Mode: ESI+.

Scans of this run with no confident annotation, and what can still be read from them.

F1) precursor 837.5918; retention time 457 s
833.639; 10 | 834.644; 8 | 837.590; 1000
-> Tentative composition C42H86NaO14+. Another ion of the same compound would help confirm this.

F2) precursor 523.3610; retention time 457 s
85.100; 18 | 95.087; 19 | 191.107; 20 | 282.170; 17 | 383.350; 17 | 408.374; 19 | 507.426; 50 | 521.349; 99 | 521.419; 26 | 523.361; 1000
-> Tentative composition C28H52NaO7+. A better scan would help confirm this.

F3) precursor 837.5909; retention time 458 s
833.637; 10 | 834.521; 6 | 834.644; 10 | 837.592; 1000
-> Tentative composition C42H86NaO14+. Another ion of the same compound would help confirm this.

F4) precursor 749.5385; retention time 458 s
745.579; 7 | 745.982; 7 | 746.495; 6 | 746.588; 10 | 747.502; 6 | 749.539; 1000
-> Tentative composition C38H78NaO12+. Another ion of the same compound would help confirm this.

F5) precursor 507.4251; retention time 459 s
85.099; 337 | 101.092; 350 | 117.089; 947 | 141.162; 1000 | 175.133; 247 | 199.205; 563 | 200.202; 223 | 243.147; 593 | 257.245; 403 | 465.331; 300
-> Tentative composition C28H59O7+. A better scan would help confirm this. Much of the strong signal is not assigned to this ion.

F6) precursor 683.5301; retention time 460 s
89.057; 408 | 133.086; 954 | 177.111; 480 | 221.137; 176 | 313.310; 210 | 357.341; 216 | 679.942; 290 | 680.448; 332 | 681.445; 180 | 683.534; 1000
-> Small ions: 133.086 C6H13O3+. No confident formula. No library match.

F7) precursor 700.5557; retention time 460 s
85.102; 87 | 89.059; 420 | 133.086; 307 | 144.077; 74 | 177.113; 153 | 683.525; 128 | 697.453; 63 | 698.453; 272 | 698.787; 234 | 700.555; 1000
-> [M+NH4]+ of C36H74O11; probably CCCCCCCCCCCCCCCCOCCOCCOCCOCCOCCOCCOCCOCCOCCOCCO or a near isomer.

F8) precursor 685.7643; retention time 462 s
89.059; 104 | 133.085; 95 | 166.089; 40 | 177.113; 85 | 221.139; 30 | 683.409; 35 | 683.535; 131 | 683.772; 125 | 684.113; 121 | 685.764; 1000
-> Small ions: 89.059 C4H9O2+. No confident formula. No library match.

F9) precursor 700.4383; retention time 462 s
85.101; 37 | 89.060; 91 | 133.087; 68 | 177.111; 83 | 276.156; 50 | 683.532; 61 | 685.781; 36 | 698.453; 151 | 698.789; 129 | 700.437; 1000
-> Small ions: 89.060 C4H9O2+, 85.101 C6H13+. No confident formula. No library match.

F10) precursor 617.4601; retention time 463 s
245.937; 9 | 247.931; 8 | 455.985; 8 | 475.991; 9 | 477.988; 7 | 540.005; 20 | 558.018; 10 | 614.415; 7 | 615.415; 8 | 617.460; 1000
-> Tentative composition C32H66NaO9+. Another ion of the same compound would help confirm this.

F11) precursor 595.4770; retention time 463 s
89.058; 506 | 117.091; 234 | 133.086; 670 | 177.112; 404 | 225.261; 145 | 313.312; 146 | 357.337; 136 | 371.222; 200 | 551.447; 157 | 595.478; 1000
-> Tentative composition C32H67O9+. A better scan would help confirm this.

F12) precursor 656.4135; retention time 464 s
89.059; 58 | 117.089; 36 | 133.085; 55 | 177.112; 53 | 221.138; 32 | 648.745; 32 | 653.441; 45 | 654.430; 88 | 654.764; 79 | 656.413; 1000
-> Small ions: 89.059 C4H9O2+. No confident formula. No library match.

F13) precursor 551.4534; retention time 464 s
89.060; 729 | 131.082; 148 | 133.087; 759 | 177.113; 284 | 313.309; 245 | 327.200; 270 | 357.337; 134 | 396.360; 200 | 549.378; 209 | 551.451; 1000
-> The ion is C30H63O8+. A better scan would help confirm this.

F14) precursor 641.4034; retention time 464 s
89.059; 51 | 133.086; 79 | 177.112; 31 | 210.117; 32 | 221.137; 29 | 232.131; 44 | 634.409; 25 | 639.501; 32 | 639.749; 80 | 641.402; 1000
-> Tentative composition C36H58NaO8+. A better scan would help confirm this.

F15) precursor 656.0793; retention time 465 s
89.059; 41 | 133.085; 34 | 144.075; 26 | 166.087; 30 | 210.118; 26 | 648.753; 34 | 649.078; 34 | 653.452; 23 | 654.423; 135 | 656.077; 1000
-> Small ions: 166.087 C9H12NO2+, 89.059 C4H9O2+. No confident formula. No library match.

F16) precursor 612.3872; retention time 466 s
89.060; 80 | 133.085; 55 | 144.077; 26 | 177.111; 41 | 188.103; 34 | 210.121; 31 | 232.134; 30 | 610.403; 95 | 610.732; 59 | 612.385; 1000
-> Small ions: 89.060 C4H9O2+. No confident formula. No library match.

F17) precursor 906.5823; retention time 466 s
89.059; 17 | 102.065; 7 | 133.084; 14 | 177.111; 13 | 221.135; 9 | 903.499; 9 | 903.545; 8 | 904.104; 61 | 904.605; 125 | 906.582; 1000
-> Small ions: 102.065 C3H8N3O+, 89.059 C4H9O2+. No confident formula. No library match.

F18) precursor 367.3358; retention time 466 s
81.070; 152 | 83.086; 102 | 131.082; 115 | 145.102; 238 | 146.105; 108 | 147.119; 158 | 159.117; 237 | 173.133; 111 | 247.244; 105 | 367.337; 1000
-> The ion is C27H43+.

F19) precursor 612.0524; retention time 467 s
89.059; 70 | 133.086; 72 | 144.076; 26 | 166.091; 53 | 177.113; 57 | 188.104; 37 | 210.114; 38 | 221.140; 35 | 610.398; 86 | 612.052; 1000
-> Small ions: 144.076 C5H10N3O2+, 133.086 C6H13O3+, 89.059 C4H9O2+. No confident formula. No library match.

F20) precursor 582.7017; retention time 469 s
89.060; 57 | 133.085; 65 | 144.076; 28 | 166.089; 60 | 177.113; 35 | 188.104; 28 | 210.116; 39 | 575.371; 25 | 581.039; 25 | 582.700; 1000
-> Small ions: 144.076 C5H10N3O2+, 133.085 C6H13O3+, 89.060 C4H9O2+. No confident formula. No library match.

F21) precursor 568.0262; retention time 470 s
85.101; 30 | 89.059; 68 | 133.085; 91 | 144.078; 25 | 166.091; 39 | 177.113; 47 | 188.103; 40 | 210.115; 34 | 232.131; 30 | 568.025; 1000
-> Small ions: 89.059 C4H9O2+, 85.101 C6H13+. No confident formula. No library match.

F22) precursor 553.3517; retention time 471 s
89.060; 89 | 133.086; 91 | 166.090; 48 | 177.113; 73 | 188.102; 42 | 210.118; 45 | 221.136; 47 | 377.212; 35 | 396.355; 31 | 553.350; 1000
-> Tentative composition C32H50NaO6+. A better scan would help confirm this.

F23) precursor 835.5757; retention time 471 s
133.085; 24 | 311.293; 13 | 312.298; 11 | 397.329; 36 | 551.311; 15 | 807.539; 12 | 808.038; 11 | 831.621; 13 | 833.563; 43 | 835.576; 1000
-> Tentative composition C42H84NaO14+. Another ion of the same compound would help confirm this.

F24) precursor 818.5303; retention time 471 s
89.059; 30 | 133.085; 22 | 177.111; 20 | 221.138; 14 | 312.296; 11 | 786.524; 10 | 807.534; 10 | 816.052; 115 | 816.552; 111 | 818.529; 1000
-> Tentative composition C46H77NO9P+. A better scan would help confirm this.

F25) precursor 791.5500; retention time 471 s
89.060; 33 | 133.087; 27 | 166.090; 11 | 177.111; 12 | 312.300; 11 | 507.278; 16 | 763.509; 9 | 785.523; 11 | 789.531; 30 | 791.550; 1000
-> [M+Na]+ of C40H80O13; a weak lead is CCCCCCCCCCCCCCCCCC(=O)OCCOCCOCCOCCOCCOCCOCCOCCOCCOCCOCCO or something close to it.

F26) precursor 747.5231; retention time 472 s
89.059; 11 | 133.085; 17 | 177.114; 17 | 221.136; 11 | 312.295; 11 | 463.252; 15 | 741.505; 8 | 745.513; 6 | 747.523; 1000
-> Tentative composition C38H76NaO12+. A better scan would help confirm this.

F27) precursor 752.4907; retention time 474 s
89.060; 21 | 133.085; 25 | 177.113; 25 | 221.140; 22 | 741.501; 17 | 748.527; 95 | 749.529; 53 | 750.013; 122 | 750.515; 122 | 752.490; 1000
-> Small ions: 133.085 C6H13O3+, 89.060 C4H9O2+. No confident formula. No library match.

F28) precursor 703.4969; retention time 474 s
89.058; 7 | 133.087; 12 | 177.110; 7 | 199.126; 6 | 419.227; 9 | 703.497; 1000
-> Tentative composition C36H72NaO11+. A better scan would help confirm this.

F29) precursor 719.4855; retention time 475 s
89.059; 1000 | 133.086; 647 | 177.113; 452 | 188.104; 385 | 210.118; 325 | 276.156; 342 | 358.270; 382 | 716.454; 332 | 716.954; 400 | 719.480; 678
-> Small ions: 133.086 C6H13O3+, 89.059 C4H9O2+. No confident formula. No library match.

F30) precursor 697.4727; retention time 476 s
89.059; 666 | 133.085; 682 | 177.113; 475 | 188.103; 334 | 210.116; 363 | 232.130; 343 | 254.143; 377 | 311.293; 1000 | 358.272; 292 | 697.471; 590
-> Small ions: 89.059 C4H9O2+. No confident formula. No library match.
